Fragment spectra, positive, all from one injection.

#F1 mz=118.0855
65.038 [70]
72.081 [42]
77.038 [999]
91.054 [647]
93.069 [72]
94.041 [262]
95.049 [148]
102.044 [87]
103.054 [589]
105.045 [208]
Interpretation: The ion is C5H12NO2+. Much of the strong signal is not assigned to this ion. tR 0.3 min.

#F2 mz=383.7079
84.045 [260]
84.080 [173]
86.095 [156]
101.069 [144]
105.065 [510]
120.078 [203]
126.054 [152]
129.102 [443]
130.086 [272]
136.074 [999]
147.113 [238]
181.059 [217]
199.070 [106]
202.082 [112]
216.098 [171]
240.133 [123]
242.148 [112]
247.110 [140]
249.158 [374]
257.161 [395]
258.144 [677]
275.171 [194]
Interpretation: Fragments with one fitting formula: 130.086 C6H12NO2+, 101.069 C4H9N2O+, 86.095 C5H12N+, 84.080 C5H10N+, 84.045 C4H6NO+. No confident formula. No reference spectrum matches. tR 1.0 min.

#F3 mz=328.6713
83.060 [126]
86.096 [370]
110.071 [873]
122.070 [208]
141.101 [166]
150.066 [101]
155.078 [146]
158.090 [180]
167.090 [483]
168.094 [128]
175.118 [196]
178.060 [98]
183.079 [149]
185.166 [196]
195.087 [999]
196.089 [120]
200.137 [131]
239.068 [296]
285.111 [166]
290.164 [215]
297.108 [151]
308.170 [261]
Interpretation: Fragments with one fitting formula: 86.096 C5H12N+, 83.060 C4H7N2+. No confident formula. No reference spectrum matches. tR 0.9 min.

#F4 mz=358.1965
70.065 [203] (C4H8N+)
84.043 [92] (C4H6NO+)
86.095 [102] (C5H12N+)
110.072 [50]
115.087 [54]
129.101 [43] (C6H13N2O+)
136.079 [71]
143.122 [74]
144.065 [43] (C6H10NO3+)
147.113 [43] (C6H15N2O2+)
157.057 [45]
173.093 [53]
180.116 [55]
181.096 [125] (C9H13N2O2+)
191.097 [43]
208.105 [81] (C10H14N3O2+)
209.092 [86]
226.119 [53] (C15H16NO+)
227.099 [46]
245.113 [999] (C10H17N2O5+)
246.117 [84]
Interpretation: Likely formula C16H27N3O6 ([M+H]+, ion C16H28N3O6+). (p = 0.73). tR 1.0 min.
Structure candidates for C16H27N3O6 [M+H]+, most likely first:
Ile-Pro-Glu, CCC(C)C(N)C(=O)N1CCCC1C(=O)NC(CCC(=O)O)C(=O)O (0.13)
Leu-Pro-Glu, CC(C)CC(N)C(=O)N1CCCC1C(=O)NC(CCC(=O)O)C(=O)O (0.07)
CCC(C)C(N)C(=O)N1CCCC1C(=O)NC(C(=O)O)C(C)C(=O)O (in silico) (0.03)
something else (0.77)

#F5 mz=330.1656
70.064 [705] (C4H8N+)
84.045 [177]
86.096 [297] (C5H12N+)
102.053 [110] (C4H8NO2+)
110.070 [170] (C5H8N3+)
116.071 [124]
125.069 [367] (C6H9N2O+)
141.063 [83]
157.059 [89] (C6H9N2O3+)
167.083 [190]
169.132 [81] (C9H17N2O+)
171.113 [126] (C8H15N2O2+)
175.116 [84]
185.092 [894] (C8H13N2O3+)
195.085 [81] (C7H15O6+)
196.143 [150] (C10H18N3O+)
197.126 [211] (C10H17N2O2+)
215.139 [999] (C13H17N3+•)
216.139 [145]
225.096 [232] (C11H15NO4+•)
225.123 [285] (C11H17N2O3+)
295.128 [235] (C14H19N2O5+ (H2O + NH3 lost))
Interpretation: [M+H]+ of C14H23N3O6; a weak lead is Asp-Pro-Val, CC(C)C(NC(=O)C1CCCN1C(=O)C(N)CC(=O)O)C(=O)O or something close to it. (p = 0.58). tR 0.6 min.
Structure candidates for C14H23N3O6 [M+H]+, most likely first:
Asp-Pro-Val, CC(C)C(NC(=O)C1CCCN1C(=O)C(N)CC(=O)O)C(=O)O (0.58)
something else (0.42)

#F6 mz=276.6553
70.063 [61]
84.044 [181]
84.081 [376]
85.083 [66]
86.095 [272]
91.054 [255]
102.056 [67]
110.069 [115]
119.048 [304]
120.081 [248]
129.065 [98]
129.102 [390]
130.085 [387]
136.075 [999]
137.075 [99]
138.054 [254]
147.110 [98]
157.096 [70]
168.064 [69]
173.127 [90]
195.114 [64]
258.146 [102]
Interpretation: No confident formula. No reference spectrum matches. tR 0.5 min.

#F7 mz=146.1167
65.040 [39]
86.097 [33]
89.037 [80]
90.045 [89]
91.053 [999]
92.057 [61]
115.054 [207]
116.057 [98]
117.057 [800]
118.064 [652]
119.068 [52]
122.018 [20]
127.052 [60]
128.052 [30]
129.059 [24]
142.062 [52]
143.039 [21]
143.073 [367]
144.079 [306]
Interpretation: The ion is C7H16NO2+. Much of the strong signal is not assigned to this ion. tR 0.9 min.

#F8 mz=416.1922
70.065 [142] (C4H8N+)
110.071 [999] (C5H8N3+)
111.075 [78]
120.080 [66]
129.101 [66] (C6H13N2O+)
136.074 [59] (C8H10NO+)
156.076 [55] (C6H10N3O2+)
185.166 [50]
204.032 [78]
204.131 [71]
222.042 [47]
235.118 [483] (C11H15N4O2+)
236.120 [62]
273.120 [48] (C15H17N2O3+)
274.129 [54] (C13H16N5O2+)
279.133 [484] (C14H19N2O4+)
280.136 [100]
352.177 [51] (C19H22N5O2+ (CH2O2 + H2O lost))
380.171 [348] (C20H22N5O3+ (2 H2O lost))
381.174 [153]
398.182 [143] (C20H24N5O4+ (H2O lost))
399.187 [66]
Interpretation: Likely NC(Cc1cnc[nH]1)C(=O)N1CCCC1C(=O)NC(Cc1ccc(O)cc1)C(=O)O or a close isomer (C20H25N5O5, [M+H]+). (p = 0.73). tR 0.5 min.
Structure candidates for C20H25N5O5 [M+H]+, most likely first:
NC(Cc1cnc[nH]1)C(=O)N1CCCC1C(=O)NC(Cc1ccc(O)cc1)C(=O)O (0.73)
O=C(O)C(Cc1ccc(O)cc1)NC(=O)C(Cc1cnc[nH]1)NC(=O)C1CCCN1 (0.04)
something else (0.23)

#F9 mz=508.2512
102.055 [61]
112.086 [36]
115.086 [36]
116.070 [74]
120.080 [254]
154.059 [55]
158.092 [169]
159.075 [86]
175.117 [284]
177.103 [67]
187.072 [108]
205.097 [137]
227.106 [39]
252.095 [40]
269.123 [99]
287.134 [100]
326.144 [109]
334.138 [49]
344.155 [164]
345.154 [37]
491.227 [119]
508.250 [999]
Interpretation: Fragments with one fitting formula: 159.075 C6H11N2O3+, 116.070 C5H10NO2+, 115.086 C5H11N2O+, 102.055 C4H8NO2+. No confident formula. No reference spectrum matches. tR 0.5 min.

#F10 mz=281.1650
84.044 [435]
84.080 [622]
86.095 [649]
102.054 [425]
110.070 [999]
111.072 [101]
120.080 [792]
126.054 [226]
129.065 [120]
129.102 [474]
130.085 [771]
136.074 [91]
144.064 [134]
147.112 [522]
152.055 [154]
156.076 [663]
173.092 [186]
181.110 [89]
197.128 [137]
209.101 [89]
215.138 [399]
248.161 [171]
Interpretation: Fragments with one fitting formula: 129.102 C6H13N2O+, 102.054 C4H8NO2+, 86.095 C5H12N+, 84.080 C5H10N+, 84.044 C4H6NO+. No confident formula. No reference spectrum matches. tR 0.4 min.

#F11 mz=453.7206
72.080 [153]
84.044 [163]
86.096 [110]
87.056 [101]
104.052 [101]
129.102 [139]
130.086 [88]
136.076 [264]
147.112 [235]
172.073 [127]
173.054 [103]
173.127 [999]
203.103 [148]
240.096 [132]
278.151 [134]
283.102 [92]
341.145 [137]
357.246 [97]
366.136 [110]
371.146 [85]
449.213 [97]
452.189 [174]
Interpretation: Fragments with one fitting formula: 173.054 C6H9N2O4+, 136.076 C8H10NO+, 129.102 C6H13N2O+, 87.056 C3H7N2O+, 86.096 C5H12N+, 84.044 C4H6NO+, 72.080 C4H10N+. No confident formula. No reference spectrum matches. tR 1.3 min.

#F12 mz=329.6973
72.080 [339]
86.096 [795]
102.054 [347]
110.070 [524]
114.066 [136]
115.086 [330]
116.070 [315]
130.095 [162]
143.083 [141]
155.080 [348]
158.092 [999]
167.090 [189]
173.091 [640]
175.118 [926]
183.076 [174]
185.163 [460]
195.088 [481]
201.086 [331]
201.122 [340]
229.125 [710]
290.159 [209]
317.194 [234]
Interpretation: Fragments with one fitting formula: 116.070 C5H10NO2+, 115.086 C5H11N2O+, 102.054 C4H8NO2+, 86.096 C5H12N+, 72.080 C4H10N+. No confident formula. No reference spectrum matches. tR 0.8 min.

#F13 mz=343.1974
70.065 [175] (C4H8N+)
72.081 [172] (C4H10N+)
84.080 [236] (C5H10N+)
120.080 [999]
129.101 [199] (C6H13N2O+)
130.085 [220] (C6H12NO2+)
147.112 [212] (C6H15N2O2+)
166.086 [104] (C9H12NO2+)
167.082 [183]
171.077 [175] (C10H9N3+•)
184.109 [113]
187.107 [147] (C8H15N2O3+)
189.086 [206] (C7H13N2O4+)
190.088 [86]
191.118 [124] (C11H15N2O+)
200.140 [89]
212.096 [180]
217.081 [373] (C8H13N2O5+)
218.150 [221]
229.118 [87] (C10H17N2O4+)
235.108 [386]
263.106 [101]
Interpretation: Ion formula probably C15H27N4O5+. The call may need more than this one scan. (p = 0.64). tR 1.5 min.

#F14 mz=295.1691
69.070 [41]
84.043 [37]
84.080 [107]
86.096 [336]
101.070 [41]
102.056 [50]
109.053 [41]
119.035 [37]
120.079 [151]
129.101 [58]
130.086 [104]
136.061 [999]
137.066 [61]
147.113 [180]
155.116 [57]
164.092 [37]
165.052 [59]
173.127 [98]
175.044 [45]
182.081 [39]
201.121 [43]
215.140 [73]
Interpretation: Fragments with one fitting formula: 130.086 C6H12NO2+, 86.096 C5H12N+, 84.080 C5H10N+. No confident formula. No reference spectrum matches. tR 1.1 min.

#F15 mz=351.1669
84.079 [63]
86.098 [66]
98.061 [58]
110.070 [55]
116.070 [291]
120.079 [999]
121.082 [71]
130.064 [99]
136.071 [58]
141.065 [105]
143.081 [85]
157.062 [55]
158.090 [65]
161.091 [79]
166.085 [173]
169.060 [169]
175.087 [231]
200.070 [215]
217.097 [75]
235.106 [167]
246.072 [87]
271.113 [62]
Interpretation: Fragments with one fitting formula: 130.064 C9H8N+, 116.070 C5H10NO2+, 84.079 C5H10N+. No confident formula. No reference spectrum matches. tR 1.2 min.

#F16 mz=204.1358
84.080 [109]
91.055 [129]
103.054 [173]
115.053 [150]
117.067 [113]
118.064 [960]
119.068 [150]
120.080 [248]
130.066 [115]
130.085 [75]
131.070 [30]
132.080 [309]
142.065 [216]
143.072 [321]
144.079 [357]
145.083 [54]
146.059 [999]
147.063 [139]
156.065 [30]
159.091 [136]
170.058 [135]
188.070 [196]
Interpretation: Fragments with one fitting formula: 144.079 C10H10N+, 132.080 C9H10N+, 118.064 C8H8N+, 115.053 C9H7+, 84.080 C5H10N+. Tentative formulas, best first: C13H18NO+, score 0.40. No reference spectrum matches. tR 0.9 min.

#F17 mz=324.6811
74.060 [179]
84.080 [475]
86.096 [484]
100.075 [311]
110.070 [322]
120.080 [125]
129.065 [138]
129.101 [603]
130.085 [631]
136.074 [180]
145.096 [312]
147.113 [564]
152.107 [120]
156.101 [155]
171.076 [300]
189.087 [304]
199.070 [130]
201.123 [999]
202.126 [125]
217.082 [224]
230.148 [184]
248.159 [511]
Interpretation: Fragments with one fitting formula: 86.096 C5H12N+, 84.080 C5H10N+, 74.060 C3H8NO+. No confident formula. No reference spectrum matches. tR 0.5 min.

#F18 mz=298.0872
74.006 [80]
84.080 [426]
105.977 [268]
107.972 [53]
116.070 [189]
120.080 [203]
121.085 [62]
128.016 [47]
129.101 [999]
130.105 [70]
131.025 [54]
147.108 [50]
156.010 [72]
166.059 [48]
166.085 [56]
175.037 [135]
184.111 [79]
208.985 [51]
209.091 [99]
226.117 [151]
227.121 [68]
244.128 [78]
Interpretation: Fragments with one fitting formula: 116.070 C5H10NO2+, 84.080 C5H10N+. No confident formula. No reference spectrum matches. tR 1.0 min.

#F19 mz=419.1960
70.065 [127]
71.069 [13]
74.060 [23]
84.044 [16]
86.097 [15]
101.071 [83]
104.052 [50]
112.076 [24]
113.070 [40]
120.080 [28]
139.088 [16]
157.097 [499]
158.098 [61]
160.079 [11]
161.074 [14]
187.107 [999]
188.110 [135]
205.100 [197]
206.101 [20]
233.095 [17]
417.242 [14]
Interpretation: Fragments with one fitting formula: 101.071 C4H9N2O+, 70.065 C4H8N+. No confident formula. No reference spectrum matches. tR 0.8 min.

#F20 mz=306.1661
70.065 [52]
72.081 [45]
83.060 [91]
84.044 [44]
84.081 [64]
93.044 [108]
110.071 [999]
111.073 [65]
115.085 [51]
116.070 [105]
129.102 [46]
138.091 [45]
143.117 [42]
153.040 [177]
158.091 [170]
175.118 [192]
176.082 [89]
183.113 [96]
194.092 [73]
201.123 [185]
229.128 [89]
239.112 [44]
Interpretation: Fragments with one fitting formula: 116.070 C5H10NO2+, 115.085 C5H11N2O+, 93.044 C5H5N2+, 84.081 C5H10N+, 83.060 C4H7N2+, 70.065 C4H8N+. No confident formula. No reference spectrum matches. tR 0.3 min.

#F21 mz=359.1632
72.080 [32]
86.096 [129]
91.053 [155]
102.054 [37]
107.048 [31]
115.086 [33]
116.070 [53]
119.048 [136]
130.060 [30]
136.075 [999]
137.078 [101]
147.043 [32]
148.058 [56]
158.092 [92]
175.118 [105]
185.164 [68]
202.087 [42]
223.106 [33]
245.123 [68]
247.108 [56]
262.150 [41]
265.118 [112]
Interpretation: Fragments with one fitting formula: 116.070 C5H10NO2+, 91.053 C7H7+, 86.096 C5H12N+. No confident formula. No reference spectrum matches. tR 0.8 min.

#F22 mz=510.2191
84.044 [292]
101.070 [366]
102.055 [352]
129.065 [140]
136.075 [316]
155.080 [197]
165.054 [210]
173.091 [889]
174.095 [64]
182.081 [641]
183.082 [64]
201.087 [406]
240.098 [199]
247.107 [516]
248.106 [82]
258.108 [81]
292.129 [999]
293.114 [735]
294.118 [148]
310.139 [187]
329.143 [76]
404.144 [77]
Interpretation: Fragments with one fitting formula: 102.055 C4H8NO2+, 101.070 C4H9N2O+, 84.044 C4H6NO+. No confident formula. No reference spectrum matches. tR 0.7 min.

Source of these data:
Organism: Mus musculus
Mass spectrometer: maXis
Method: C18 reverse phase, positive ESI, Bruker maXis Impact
Extract: 50% methanol
Health: unhealthy (Salmonella infected)
Time: day 15
Treatment: Salmonella infection
Material: feces
Sex: female
Project: SEED - Mouse Fecal Samples
Keywords: mouse, fecal, CMI, SEED
